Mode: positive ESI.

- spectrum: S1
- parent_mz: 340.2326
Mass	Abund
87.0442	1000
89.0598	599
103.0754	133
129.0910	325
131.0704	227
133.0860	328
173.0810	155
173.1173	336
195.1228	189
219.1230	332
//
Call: Candidate ion formulas, none certain: C15H34NO7+, score 0.50. If right, neutral C15H30O7, [M+NH4]+. Under C15H34NO7+: peaks explained: 195.1228 C8H19O5+, 173.1173 C9H17O3+, 131.0704 C6H11O3+, 129.0910 C7H13O2+, 89.0598 C4H9O2+, 87.0442 C4H7O2+. Retention 284 s.

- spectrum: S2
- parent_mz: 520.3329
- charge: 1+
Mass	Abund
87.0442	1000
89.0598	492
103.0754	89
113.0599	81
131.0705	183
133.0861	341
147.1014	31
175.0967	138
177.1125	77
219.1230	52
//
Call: Fragments: 175.0967 C8H15O4+, 131.0705 C6H11O3+, 89.0598 C4H9O2+, 87.0442 C4H7O2+. Likely undecaethylene glycol, OCCOCCOCCOCCOCCOCCOCCOCCOCCOCCOCCO (C22H46O12, [M+NH4]+). Likely class: Organooxygen compounds. Retention 284 s.
Ranked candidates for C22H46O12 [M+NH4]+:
  undecaethylene glycol, OCCOCCOCCOCCOCCOCCOCCOCCOCCOCCOCCO 0.70
  not listed 0.30

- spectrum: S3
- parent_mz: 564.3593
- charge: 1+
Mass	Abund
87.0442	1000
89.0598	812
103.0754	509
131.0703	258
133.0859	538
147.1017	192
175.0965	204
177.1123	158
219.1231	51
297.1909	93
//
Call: Fragments: 89.0598 C4H9O2+, 87.0442 C4H7O2+. Likely dodecaethylene glycol, OCCOCCOCCOCCOCCOCCOCCOCCOCCOCCOCCOCCO (C24H50O13, [M+NH4]+). Likely class: Organooxygen compounds. Retention 290 s.
Ranked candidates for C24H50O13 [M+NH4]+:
  dodecaethylene glycol, OCCOCCOCCOCCOCCOCCOCCOCCOCCOCCOCCOCCO 0.82
  not listed 0.18

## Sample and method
Source given for the study: Ocean Environmental Samples
Mass spectrometer: Q Exactive
Sample: method: Q Exactive LC-MS
Title: 220420 PlumesBlooms EnvMetabOrbi
Keywords: Ocean
